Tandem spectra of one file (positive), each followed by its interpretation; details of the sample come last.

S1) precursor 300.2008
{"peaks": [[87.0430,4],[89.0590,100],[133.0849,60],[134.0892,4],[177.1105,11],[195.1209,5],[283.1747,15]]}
[M+NH4]+ of C12H26O7, probably Hexaethylene glycol, OCCOCCOCCOCCOCCOCCO. A better scan would help confirm this. Eluted at 2.7 min.
Peaks: m/z 87.0430 C4H7O2+ | m/z 89.0590 C4H9O2+ (piece *CCOCCO) | m/z 133.0849 C6H13O3+ (piece *CCOCCOCCO) | m/z 283.1747 C12H27O7+ loss of NH3
Candidates for C12H26O7 [M+NH4]+, with the chance of each: Hexaethylene glycol, OCCOCCOCCOCCOCCOCCO 80% | none of these 20%

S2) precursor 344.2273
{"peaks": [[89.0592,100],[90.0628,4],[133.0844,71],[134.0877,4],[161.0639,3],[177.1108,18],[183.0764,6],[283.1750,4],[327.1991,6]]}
Tentatively heptaethylene glycol, OCCOCCOCCOCCOCCOCCOCCO (C14H30O8, [M+NH4]+). Another ion of the same compound would help confirm this. Eluted at 2.9 min.
Peaks: m/z 89.0592 C4H9O2+ | m/z 283.1750 C12H27O7+ loss of C2H7NO

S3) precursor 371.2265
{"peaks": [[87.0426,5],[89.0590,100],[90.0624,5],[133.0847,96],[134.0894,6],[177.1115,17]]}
Ion formula probably C16H35O9+. Another ion of the same compound would help confirm this. Eluted at 3.1 min.
Peaks: m/z 89.0590 C4H9O2+ | m/z 177.1115 C8H17O4+

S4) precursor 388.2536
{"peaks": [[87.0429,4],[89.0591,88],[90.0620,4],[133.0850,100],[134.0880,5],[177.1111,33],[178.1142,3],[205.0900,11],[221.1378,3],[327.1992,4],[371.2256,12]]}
[M+NH4]+ of C16H34O9, probably Octaethylene glycol, OCCOCCOCCOCCOCCOCCOCCOCCO. Eluted at 3.1 min.
Peaks: m/z 89.0591 C4H9O2+ (piece *CCOCCO) | m/z 133.0850 C6H13O3+ (piece *CCOCCOCCO) | m/z 177.1111 C8H17O4+ (piece *CCOCCOCCOCCO)
Candidates for C16H34O9 [M+NH4]+, with the chance of each: Octaethylene glycol, OCCOCCOCCOCCOCCOCCOCCOCCO 89% | none of these 11%

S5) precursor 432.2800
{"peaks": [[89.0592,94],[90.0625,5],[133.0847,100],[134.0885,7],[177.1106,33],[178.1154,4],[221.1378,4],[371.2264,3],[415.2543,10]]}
Ion formula probably C18H42NO10+. A better scan would help confirm this. Eluted at 3.2 min.

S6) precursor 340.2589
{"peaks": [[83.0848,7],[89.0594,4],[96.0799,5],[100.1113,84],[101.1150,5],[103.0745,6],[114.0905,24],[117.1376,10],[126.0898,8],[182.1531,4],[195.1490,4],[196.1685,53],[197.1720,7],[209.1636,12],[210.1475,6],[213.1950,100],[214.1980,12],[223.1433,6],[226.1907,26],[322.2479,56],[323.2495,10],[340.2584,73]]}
Ion C18H34N3O3+, likely [M+H]+ of C18H33N3O3; structure open. Eluted at 3.3 min.
Peaks: m/z 83.0848 C6H11+ | m/z 96.0799 C6H10N+ | m/z 100.1113 C6H14N+ | m/z 103.0745 C5H11O2+ | m/z 114.0905 C6H12NO+ | m/z 117.1376 C6H17N2+ | m/z 182.1531 C11H20NO+ | m/z 195.1490 C11H19N2O+ | m/z 196.1685 C12H22NO+ | m/z 209.1636 C12H21N2O+ | m/z 213.1950 C12H25N2O+ | m/z 223.1433 C12H19N2O2+ | m/z 226.1907 C12H24N3O+ | m/z 322.2479 C18H32N3O2+ loss of H2O | m/z 340.2584 C18H34N3O3+ (precursor)
Candidates for C18H33N3O3 [M+H]+, with the chance of each: O=C1CCCCCNC(=O)CCCCC(=O)NCCCCCCN1 (in silico) 17% | O=C1CCCCCNC(=O)CCCCCNC(=O)CCCCCN1 12% | none of these 71%

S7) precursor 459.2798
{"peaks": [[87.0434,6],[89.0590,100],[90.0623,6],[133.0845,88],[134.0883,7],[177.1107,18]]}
Composition C20H43O11+; not identified further. Another ion of the same compound would help confirm this. Eluted at 3.3 min.

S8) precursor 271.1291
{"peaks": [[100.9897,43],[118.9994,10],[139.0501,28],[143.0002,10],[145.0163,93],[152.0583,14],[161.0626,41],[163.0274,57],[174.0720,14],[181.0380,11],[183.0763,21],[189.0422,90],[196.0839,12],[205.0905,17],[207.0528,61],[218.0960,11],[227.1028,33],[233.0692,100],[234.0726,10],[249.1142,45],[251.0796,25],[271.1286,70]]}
Reads as calcium adduct ion (CaC9H24N2O3Na+). Eluted at 3.4 min.

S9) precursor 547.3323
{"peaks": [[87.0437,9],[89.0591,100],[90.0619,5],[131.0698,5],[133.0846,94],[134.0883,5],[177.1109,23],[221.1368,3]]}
Ion formula probably C24H51O13+. Another ion of the same compound would help confirm this. Eluted at 3.5 min.

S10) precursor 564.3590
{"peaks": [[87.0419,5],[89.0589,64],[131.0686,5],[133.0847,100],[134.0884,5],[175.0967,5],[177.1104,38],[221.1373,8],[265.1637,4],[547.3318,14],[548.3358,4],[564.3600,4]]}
Ion formula probably C24H54NO13+. A better scan would help confirm this. Eluted at 3.5 min.

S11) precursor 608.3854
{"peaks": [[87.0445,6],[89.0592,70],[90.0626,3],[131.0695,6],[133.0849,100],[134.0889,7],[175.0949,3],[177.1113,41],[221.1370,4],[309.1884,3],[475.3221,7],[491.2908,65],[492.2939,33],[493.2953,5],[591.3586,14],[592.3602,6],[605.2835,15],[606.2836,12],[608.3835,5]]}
Tentatively HO-PEG13-OH, OCCOCCOCCOCCOCCOCCOCCOCCOCCOCCOCCOCCOCCO (C26H54O14, [M+NH4]+). Eluted at 3.6 min.
Peaks: m/z 87.0445 C4H7O2+ | m/z 89.0592 C4H9O2+ | m/z 131.0695 C6H11O3+ | m/z 133.0849 C6H13O3+ | m/z 177.1113 C8H17O4+ | m/z 591.3586 C26H55O14+ loss of NH3 | m/z 608.3835 C26H58NO14+ (precursor)
Candidates for C26H54O14 [M+NH4]+, with the chance of each: HO-PEG13-OH, OCCOCCOCCOCCOCCOCCOCCOCCOCCOCCOCCOCCOCCO 65% | none of these 35%

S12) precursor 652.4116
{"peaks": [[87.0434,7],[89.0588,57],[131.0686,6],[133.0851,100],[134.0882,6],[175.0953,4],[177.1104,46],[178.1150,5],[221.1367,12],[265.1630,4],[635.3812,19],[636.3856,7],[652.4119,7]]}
[M+NH4]+ of C28H58O15, probably HO-PEG14-OH, OCCOCCOCCOCCOCCOCCOCCOCCOCCOCCOCCOCCOCCOCCO. A better scan would help confirm this. Eluted at 3.7 min.
Peaks: m/z 87.0434 C4H7O2+ | m/z 89.0588 C4H9O2+ (piece *CCOCCO) | m/z 133.0851 C6H13O3+ (piece *CCOCCOCCO) | m/z 652.4119 C28H62NO15+ (precursor)
Candidates for C28H58O15 [M+NH4]+, with the chance of each: HO-PEG14-OH, OCCOCCOCCOCCOCCOCCOCCOCCOCCOCCOCCOCCOCCOCCO 72% | none of these 28%

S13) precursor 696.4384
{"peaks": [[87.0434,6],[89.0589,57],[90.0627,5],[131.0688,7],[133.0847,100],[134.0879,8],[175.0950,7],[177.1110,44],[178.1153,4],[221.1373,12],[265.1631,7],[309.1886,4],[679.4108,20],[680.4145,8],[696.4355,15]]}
Composition C30H66NO16+; not identified further. A better scan would help confirm this. Eluted at 3.7 min.
Peaks: m/z 87.0434 C4H7O2+ | m/z 89.0589 C4H9O2+ | m/z 177.1110 C8H17O4+ | m/z 221.1373 C10H21O5+ | m/z 679.4108 C30H63O16+ loss of NH3 | m/z 696.4355 C30H66NO16+ (precursor)

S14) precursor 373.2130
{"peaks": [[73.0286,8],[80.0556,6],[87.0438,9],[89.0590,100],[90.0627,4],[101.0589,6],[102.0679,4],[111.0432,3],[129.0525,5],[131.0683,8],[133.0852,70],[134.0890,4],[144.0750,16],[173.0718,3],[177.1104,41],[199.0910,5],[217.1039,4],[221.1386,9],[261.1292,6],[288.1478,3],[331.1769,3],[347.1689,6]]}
Reads as magnesium adduct ion (MgC17H35NO4S+). Eluted at 3.8 min.

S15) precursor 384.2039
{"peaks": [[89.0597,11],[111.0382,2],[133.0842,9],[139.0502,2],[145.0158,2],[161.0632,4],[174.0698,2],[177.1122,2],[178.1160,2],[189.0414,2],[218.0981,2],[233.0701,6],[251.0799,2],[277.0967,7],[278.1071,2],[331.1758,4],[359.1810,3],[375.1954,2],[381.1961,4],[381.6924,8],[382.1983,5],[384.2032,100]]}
Low-mass fragments fit 139.0502 C6H7N2O2+, 89.0597 C4H9O2+. Often a marker: 89.0597 (polyethylene glycol unit); isomers are possible. Eluted at 3.8 min.

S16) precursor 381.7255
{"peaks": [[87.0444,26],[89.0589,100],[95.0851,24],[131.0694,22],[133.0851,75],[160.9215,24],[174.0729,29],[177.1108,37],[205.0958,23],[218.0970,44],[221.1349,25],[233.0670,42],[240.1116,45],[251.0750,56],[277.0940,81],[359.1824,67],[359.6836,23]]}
Low-mass fragments fit 95.0851 C7H11+, 87.0444 C4H7O2+. Eluted at 3.8 min.

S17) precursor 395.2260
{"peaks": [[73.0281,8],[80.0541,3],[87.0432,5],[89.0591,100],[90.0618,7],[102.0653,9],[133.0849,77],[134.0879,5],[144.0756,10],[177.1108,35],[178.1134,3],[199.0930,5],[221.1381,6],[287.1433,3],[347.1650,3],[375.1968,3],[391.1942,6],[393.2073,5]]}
Reads as magnesium adduct ion (MgC18H33N3O5+). Eluted at 3.9 min.

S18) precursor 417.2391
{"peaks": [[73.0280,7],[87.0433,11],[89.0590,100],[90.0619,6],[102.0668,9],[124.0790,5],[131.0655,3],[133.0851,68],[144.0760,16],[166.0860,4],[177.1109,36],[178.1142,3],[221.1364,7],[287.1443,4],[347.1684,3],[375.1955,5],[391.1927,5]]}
Reads as magnesium adduct ion (MgC13H37N4O9+). Eluted at 3.9 min.

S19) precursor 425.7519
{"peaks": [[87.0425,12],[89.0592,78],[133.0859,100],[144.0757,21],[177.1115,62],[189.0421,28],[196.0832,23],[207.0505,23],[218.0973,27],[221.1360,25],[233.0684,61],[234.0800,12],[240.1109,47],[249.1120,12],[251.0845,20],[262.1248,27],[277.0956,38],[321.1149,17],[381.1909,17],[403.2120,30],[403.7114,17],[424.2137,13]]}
Low-mass fragments fit 133.0859 C6H13O3+, 89.0592 C4H9O2+. Often a marker: 133.0859 (polyethylene glycol unit), 89.0592 (polyethylene glycol unit); isomers are possible. Eluted at 3.9 min.

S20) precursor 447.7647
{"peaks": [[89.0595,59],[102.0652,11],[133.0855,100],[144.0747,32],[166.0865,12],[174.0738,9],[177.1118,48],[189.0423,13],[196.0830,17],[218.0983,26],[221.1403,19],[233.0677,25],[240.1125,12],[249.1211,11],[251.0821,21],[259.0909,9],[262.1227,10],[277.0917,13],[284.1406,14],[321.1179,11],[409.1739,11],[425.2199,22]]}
Low-mass fragments fit 166.0865 C9H12NO2+, 133.0855 C6H13O3+, 89.0595 C4H9O2+. Often a marker: 133.0855 (polyethylene glycol unit), 89.0595 (polyethylene glycol unit); isomers are possible. Eluted at 4.0 min.

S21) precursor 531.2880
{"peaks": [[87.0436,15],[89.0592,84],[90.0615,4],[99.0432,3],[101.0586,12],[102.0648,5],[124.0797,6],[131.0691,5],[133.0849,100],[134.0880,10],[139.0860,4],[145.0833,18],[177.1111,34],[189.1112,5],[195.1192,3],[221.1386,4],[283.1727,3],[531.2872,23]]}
Low-mass fragments fit 89.0592 C4H9O2+, 87.0436 C4H7O2+. Often a marker: 89.0592 (polyethylene glycol unit); isomers are possible. Eluted at 4.0 min.

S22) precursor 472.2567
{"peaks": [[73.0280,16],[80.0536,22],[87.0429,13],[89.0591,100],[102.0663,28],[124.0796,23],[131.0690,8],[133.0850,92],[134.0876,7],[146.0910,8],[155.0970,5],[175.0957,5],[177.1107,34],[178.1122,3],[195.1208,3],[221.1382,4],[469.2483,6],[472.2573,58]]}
Low-mass fragments fit 102.0663 C3H8N3O+, 89.0591 C4H9O2+, 73.0280 C3H5O2+. Often a marker: 89.0591 (polyethylene glycol unit); isomers are possible. Eluted at 4.0 min.

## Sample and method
Source given for the study: Marine Sediment
MS platform: impact
Study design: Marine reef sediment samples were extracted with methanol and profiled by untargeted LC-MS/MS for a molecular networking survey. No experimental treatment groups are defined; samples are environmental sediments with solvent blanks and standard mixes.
Extract: 50% methanol
Material: marine reef sediment
Method: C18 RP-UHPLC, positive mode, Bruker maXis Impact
Title: SEED Sediment Samples Dec 2018
MassIVE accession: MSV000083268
